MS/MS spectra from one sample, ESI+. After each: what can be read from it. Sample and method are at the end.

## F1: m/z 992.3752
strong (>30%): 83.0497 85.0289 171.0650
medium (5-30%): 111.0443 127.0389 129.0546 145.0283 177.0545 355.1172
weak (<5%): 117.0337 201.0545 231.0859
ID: Ion C47H62NO22+, likely [M+NH4]+ of C47H58O22; structure open. Collision energy 27.5.
Peak assignments: m/z 355.1172 C20H19O6+ | m/z 231.0859 C10H15O6+ | m/z 201.0545 C12H9O3+ | m/z 177.0545 C10H9O3+ | m/z 171.0650 C8H11O4+ | m/z 145.0283 C9H5O2+ | m/z 129.0546 C6H9O3+ | m/z 127.0389 C6H7O3+ | m/z 117.0337 C8H5O+ | m/z 111.0443 C6H7O2+ | m/z 85.0289 C4H5O2+ | m/z 83.0497 C5H7O+

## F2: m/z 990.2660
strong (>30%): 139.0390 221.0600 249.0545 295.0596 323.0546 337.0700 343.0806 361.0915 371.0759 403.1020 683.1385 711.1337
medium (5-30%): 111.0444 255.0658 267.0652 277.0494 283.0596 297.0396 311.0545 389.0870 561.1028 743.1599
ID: Low-mass fragments fit 139.0390 C7H7O3+, 111.0444 C6H7O2+. Formula: undetermined. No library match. Collision energy 27.5.

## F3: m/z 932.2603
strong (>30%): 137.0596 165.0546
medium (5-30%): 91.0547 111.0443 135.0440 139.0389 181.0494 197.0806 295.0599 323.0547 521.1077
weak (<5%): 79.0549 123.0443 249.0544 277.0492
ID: Low-mass fragments fit 139.0389 C7H7O3+, 111.0443 C6H7O2+, 91.0547 C7H7+. Formula: undetermined. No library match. Collision energy 27.5.

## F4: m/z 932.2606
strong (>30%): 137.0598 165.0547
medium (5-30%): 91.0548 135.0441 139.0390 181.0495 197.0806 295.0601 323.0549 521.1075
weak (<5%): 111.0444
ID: Low-mass fragments fit 139.0390 C7H7O3+, 91.0548 C7H7+. Formula: undetermined. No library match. Collision energy 27.5.

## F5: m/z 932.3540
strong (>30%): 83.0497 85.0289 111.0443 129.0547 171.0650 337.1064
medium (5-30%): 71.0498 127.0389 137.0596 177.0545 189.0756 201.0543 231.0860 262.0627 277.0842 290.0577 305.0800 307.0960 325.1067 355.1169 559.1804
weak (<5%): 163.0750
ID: Low-mass fragments fit 129.0547 C6H9O3+, 127.0389 C6H7O3+, 111.0443 C6H7O2+, 85.0289 C4H5O2+, 83.0497 C5H7O+. Formula: undetermined. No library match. Collision energy 27.5.

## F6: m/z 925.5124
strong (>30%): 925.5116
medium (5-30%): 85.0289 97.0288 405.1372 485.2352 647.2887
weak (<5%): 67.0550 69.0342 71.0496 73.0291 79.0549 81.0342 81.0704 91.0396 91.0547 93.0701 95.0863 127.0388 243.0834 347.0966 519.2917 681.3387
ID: Ion formula probably C46H78NaO17+. Collision energy 27.5.
Peak assignments: m/z 925.5116 C46H78NaO17+ precursor | m/z 647.2887 C28H48NaO15+ | m/z 485.2352 C22H38NaO10+ | m/z 405.1372 C15H26NaO11+ | m/z 347.0966 C14H19O10+ | m/z 243.0834 C9H16NaO6+ | m/z 127.0388 C6H7O3+ | m/z 97.0288 C5H5O2+ | m/z 95.0863 C7H11+ | m/z 93.0701 C7H9+ | m/z 91.0547 C7H7+ | m/z 91.0396 C3H7O3+ | m/z 85.0289 C4H5O2+ | m/z 81.0704 C6H9+ | m/z 81.0342 C5H5O+ | m/z 79.0549 C6H7+ | m/z 73.0291 C3H5O2+ | m/z 71.0496 C4H7O+ | m/z 69.0342 C4H5O+ | m/z 67.0550 C5H7+

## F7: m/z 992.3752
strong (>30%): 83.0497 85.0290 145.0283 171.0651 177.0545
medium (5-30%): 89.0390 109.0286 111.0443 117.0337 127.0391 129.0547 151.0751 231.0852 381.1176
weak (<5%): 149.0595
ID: Ion C47H62NO22+, likely [M+NH4]+ of C47H58O22; structure open. Collision energy 27.5.
Peak assignments: m/z 381.1176 C18H21O9+ | m/z 177.0545 C10H9O3+ | m/z 171.0651 C8H11O4+ | m/z 151.0751 C9H11O2+ | m/z 149.0595 C9H9O2+ | m/z 145.0283 C9H5O2+ | m/z 129.0547 C6H9O3+ | m/z 127.0391 C6H7O3+ | m/z 117.0337 C8H5O+ | m/z 111.0443 C6H7O2+ | m/z 109.0286 C6H5O2+ | m/z 89.0390 C7H5+ | m/z 85.0290 C4H5O2+ | m/z 83.0497 C5H7O+

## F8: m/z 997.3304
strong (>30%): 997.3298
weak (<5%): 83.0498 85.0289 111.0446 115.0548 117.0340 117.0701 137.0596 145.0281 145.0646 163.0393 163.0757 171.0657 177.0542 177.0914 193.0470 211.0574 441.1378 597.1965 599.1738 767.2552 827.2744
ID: Low-mass fragments fit 171.0657 C8H11O4+, 145.0646 C10H9O+, 117.0701 C9H9+, 115.0548 C9H7+, 111.0446 C6H7O2+, 85.0289 C4H5O2+. Formula: undetermined. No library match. Collision energy 27.5.

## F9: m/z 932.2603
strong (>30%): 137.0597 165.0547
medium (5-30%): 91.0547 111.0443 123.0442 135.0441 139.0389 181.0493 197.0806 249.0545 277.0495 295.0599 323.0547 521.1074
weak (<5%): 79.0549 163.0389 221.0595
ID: Low-mass fragments fit 139.0389 C7H7O3+, 123.0442 C7H7O2+, 111.0443 C6H7O2+, 91.0547 C7H7+. Formula: undetermined. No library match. Collision energy 27.5.

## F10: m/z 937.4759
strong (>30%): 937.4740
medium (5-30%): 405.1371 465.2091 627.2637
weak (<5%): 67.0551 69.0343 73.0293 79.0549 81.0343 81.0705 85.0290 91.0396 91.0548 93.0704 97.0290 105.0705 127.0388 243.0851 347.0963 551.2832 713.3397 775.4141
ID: Ion formula probably C46H74NaO18+. Collision energy 27.5.
Peak assignments: m/z 937.4740 C46H74NaO18+ precursor | m/z 775.4141 C38H63O16+ | m/z 713.3397 C35H53O15+ | m/z 551.2832 C27H44NaO10+ | m/z 465.2091 C22H34NaO9+ | m/z 405.1371 C15H26NaO11+ | m/z 347.0963 C12H20NaO10+ | m/z 243.0851 C9H16NaO6+ | m/z 127.0388 C6H7O3+ | m/z 105.0705 C8H9+ | m/z 97.0290 C5H5O2+ | m/z 93.0704 C7H9+ | m/z 91.0548 C7H7+ | m/z 91.0396 C3H7O3+ | m/z 85.0290 C4H5O2+ | m/z 81.0705 C6H9+ | m/z 81.0343 C5H5O+ | m/z 79.0549 C6H7+ | m/z 73.0293 C3H5O2+ | m/z 69.0343 C4H5O+ | m/z 67.0551 C5H7+

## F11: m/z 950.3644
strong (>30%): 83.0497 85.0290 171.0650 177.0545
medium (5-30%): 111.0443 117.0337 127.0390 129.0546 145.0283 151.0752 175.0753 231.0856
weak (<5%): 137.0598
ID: Low-mass fragments fit 129.0546 C6H9O3+, 127.0390 C6H7O3+, 111.0443 C6H7O2+, 85.0290 C4H5O2+, 83.0497 C5H7O+. Formula: undetermined. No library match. Collision energy 27.5.

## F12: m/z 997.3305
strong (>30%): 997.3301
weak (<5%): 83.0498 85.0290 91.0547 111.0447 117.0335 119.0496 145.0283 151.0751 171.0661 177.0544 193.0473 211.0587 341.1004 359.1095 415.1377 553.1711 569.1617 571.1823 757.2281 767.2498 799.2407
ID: Low-mass fragments fit 111.0447 C6H7O2+, 91.0547 C7H7+, 85.0290 C4H5O2+, 83.0498 C5H7O+. Formula: undetermined. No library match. Collision energy 27.5.

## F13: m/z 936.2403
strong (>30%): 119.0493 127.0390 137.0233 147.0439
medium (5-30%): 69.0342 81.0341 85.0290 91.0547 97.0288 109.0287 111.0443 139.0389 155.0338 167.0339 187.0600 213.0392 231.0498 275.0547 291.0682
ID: Ion C41H46NO24+, likely [M+NH4]+ of C41H42O24; structure open. Collision energy 27.5.
Peak assignments: m/z 275.0547 C14H11O6+ | m/z 231.0498 C9H11O7+ | m/z 213.0392 C9H9O6+ | m/z 187.0600 C8H11O5+ | m/z 167.0339 C8H7O4+ | m/z 155.0338 C7H7O4+ | m/z 147.0439 C9H7O2+ | m/z 139.0389 C7H7O3+ | m/z 137.0233 C7H5O3+ | m/z 127.0390 C6H7O3+ | m/z 119.0493 C8H7O+ | m/z 111.0443 C6H7O2+ | m/z 109.0287 C6H5O2+ | m/z 97.0288 C5H5O2+ | m/z 91.0547 C7H7+ | m/z 85.0290 C4H5O2+ | m/z 81.0341 C5H5O+ | m/z 69.0342 C4H5O+

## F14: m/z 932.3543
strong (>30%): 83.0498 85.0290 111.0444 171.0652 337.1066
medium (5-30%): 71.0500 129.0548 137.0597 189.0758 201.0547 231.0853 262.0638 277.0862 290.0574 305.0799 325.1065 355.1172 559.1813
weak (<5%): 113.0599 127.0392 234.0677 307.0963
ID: Low-mass fragments fit 171.0652 C8H11O4+, 129.0548 C6H9O3+, 111.0444 C6H7O2+, 85.0290 C4H5O2+, 83.0498 C5H7O+. Formula: undetermined. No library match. Collision energy 27.5.

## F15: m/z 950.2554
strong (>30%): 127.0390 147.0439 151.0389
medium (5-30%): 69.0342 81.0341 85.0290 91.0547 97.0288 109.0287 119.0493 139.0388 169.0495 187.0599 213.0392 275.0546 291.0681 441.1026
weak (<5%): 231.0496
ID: Ion formula probably C42H48NO24+. Collision energy 27.5.
Peak assignments: m/z 441.1026 C19H21O12+ | m/z 275.0546 C14H11O6+ | m/z 231.0496 C9H11O7+ | m/z 213.0392 C9H9O6+ | m/z 187.0599 C8H11O5+ | m/z 169.0495 C8H9O4+ | m/z 151.0389 C8H7O3+ | m/z 147.0439 C9H7O2+ | m/z 139.0388 C7H7O3+ | m/z 127.0390 C6H7O3+ | m/z 119.0493 C8H7O+ | m/z 109.0287 C6H5O2+ | m/z 97.0288 C5H5O2+ | m/z 91.0547 C7H7+ | m/z 85.0290 C4H5O2+ | m/z 81.0341 C5H5O+ | m/z 69.0342 C4H5O+
